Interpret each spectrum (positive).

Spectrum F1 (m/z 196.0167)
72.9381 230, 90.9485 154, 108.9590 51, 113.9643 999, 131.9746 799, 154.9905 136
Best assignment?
Reads as inorganic or metal-containing ion. Confidence 0.80. It comes off at 882 s.

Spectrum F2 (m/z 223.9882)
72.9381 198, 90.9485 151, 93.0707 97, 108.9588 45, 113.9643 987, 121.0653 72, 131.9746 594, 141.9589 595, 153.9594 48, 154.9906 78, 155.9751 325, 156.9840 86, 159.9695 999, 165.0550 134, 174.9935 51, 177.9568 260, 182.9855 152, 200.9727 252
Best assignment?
Reads as inorganic or metal-containing ion. Confidence 0.80. It comes off at 882 s.

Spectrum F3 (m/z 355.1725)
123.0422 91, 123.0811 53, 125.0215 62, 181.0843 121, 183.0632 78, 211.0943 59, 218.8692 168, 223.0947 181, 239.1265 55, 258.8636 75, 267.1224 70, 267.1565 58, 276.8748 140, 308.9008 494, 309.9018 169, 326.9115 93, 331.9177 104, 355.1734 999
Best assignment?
Ion C16H28NaO7+, likely [M+Na]+ of C16H28O7; structure open. It comes off at 883 s.

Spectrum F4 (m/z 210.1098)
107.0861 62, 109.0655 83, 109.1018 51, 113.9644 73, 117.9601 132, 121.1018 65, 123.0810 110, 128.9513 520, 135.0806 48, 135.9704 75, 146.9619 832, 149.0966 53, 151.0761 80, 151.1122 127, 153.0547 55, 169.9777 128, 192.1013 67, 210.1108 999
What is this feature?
Ion formula C9H17NNaO3+; adduct and structure open. This ion alone may not settle the call. Some main peaks are unassigned, so the spectrum may be mixed. It comes off at 883 s.

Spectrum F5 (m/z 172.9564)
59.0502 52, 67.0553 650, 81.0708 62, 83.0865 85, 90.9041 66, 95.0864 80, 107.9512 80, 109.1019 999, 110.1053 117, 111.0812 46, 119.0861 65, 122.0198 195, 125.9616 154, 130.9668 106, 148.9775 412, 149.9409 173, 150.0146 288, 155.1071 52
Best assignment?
Reads as inorganic or metal-containing ion. A better scan would help confirm this. Confidence 0.78. It comes off at 883 s.

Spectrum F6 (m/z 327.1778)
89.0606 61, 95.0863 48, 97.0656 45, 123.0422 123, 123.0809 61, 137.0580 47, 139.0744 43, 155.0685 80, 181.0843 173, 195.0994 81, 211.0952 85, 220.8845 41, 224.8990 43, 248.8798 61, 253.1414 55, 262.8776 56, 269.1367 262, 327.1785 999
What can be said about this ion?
Ion C15H28NaO6+, likely [M+Na]+ of C15H28O6; structure open. Confidence 0.88. It comes off at 884 s.
Peak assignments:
327.1785 C15H28NaO6+ precursor
211.0952 C9H16NaO4+
181.0843 C8H14NaO3+
155.0685 C6H12NaO3+
139.0744 C6H12NaO2+
137.0580 C6H10NaO2+
123.0422 C5H8NaO2+
97.0656 C6H9O+
95.0863 C7H11+
89.0606 C4H9O2+

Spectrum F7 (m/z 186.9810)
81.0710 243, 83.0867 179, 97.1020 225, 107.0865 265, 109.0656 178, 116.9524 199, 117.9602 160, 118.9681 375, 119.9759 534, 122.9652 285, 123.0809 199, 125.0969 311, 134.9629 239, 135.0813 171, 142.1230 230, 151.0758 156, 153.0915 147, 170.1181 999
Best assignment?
Reads as inorganic or metal-containing ion. A better scan would help confirm this. Confidence 0.78. It comes off at 884 s.

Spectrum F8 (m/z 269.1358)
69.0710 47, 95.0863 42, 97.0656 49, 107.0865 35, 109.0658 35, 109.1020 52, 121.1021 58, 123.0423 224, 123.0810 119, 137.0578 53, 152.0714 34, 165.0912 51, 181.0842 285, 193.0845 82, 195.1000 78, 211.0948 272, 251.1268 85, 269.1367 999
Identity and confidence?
Ion C12H22NaO5+, likely [M+Na]+ of C12H22O5; structure open. Confidence 0.88. It comes off at 884 s.
Peak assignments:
269.1367 C12H22NaO5+ precursor
251.1268 C12H20NaO4+
211.0948 C9H16NaO4+
195.1000 C9H16NaO3+
193.0845 C9H14NaO3+
181.0842 C8H14NaO3+
165.0912 C10H13O2+
137.0578 C6H10NaO2+
123.0423 C5H8NaO2+
109.1020 C8H13+
109.0658 C7H9O+
107.0865 C8H11+
97.0656 C6H9O+
95.0863 C7H11+
69.0710 C5H9+

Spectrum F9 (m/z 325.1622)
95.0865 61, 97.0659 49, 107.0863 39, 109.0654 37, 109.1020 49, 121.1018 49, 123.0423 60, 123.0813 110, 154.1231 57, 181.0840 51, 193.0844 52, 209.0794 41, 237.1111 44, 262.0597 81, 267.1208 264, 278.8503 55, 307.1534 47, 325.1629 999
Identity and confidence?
Best ion formula, uncertain: C15H26NaO6+. Confidence 0.86. It comes off at 884 s.
Peak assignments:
325.1629 C15H26NaO6+ precursor
307.1534 C15H24NaO5+
237.1111 C11H18NaO4+
209.0794 C9H14NaO4+
193.0844 C9H14NaO3+
181.0840 C8H14NaO3+
123.0423 C5H8NaO2+
109.1020 C8H13+
109.0654 C7H9O+
107.0863 C8H11+
97.0659 C6H9O+
95.0865 C7H11+

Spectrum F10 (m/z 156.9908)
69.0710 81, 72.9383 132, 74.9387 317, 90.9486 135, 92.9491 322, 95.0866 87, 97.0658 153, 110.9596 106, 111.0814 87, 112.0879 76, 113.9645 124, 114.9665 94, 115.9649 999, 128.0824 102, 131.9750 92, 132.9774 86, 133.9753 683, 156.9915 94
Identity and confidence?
Reads as inorganic or metal-containing ion. Confidence 0.80. It comes off at 886 s.

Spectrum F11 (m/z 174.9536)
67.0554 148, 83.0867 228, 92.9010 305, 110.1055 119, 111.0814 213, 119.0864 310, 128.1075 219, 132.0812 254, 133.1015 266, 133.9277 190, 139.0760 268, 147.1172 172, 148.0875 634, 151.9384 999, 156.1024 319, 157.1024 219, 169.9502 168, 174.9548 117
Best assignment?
Reads as inorganic or metal-containing ion. A better scan would help confirm this. Confidence 0.78. It comes off at 886 s.

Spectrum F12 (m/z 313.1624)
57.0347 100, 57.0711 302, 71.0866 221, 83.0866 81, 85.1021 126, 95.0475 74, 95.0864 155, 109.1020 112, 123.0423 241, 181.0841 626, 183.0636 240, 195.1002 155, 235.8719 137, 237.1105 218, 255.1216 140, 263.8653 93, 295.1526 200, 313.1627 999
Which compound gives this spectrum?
Best ion formula, uncertain: C14H26NaO6+. Confidence 0.59. It comes off at 886 s.
Peak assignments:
313.1627 C14H26NaO6+ precursor
295.1526 C14H24NaO5+
255.1216 C11H20NaO5+
237.1105 C11H18NaO4+
195.1002 C9H16NaO3+
183.0636 C7H12NaO4+
181.0841 C8H14NaO3+
123.0423 C5H8NaO2+
109.1020 C8H13+
95.0864 C7H11+
95.0475 C4H8NaO+
85.1021 C6H13+
83.0866 C6H11+
71.0866 C5H11+
57.0711 C4H9+
57.0347 C3H5O+

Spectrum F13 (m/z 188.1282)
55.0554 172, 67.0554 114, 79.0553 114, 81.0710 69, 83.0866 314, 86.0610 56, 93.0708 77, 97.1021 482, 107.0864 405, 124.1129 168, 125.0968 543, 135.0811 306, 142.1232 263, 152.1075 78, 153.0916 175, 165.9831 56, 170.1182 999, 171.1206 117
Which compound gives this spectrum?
[M+H]+ of C9H17NO3; best candidate, uncertain: 9-amino-9-oxononanoic acid, NC(=O)CCCCCCCC(=O)O. Likely class: Fatty Acyls. Confidence 0.51. It comes off at 887 s.
Possible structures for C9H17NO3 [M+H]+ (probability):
9-amino-9-oxononanoic acid, NC(=O)CCCCCCCC(=O)O: 51%
8-amino-7-oxononanoic acid, CC(N)C(=O)CCCCCC(=O)O: 7%
8-amino-2-methyl-8-oxooctanoic acid, CC(CCCCCC(N)=O)C(=O)O: 5%
none of these: 37%
Peak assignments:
170.1182 C9H16NO2+
153.0916 C9H13O2+
152.1075 C9H14NO+
142.1232 C8H16NO+
135.0811 C9H11O+
124.1129 C8H14N+
107.0864 C8H11+
97.1021 C7H13+
93.0708 C7H9+
86.0610 C4H8NO+
83.0866 C6H11+
81.0710 C6H9+
79.0553 C6H7+
67.0554 C5H7+
55.0554 C4H7+

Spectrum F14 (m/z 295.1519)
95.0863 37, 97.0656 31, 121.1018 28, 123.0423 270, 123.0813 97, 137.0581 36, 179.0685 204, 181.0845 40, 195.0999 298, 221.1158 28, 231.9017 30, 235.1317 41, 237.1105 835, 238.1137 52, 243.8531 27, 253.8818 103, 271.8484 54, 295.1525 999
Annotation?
Ion C14H24NaO5+, likely [M+Na]+ of C14H24O5; structure open. Confidence 0.74. It comes off at 887 s.
Peak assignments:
295.1525 C14H24NaO5+ precursor
237.1105 C11H18NaO4+
235.1317 C12H20NaO3+
195.0999 C9H16NaO3+
181.0845 C8H14NaO3+
179.0685 C8H12NaO3+
137.0581 C6H10NaO2+
123.0423 C5H8NaO2+
95.0863 C7H11+

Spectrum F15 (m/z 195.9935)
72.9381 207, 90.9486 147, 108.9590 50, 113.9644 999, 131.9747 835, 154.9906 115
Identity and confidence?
Reads as inorganic or metal-containing ion. Confidence 0.80. It comes off at 887 s.

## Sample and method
Source given for the study: environmental samples
This injection: extract: PPL solid-phase extraction; material: algae extract; method: laboratory 12
Dataset: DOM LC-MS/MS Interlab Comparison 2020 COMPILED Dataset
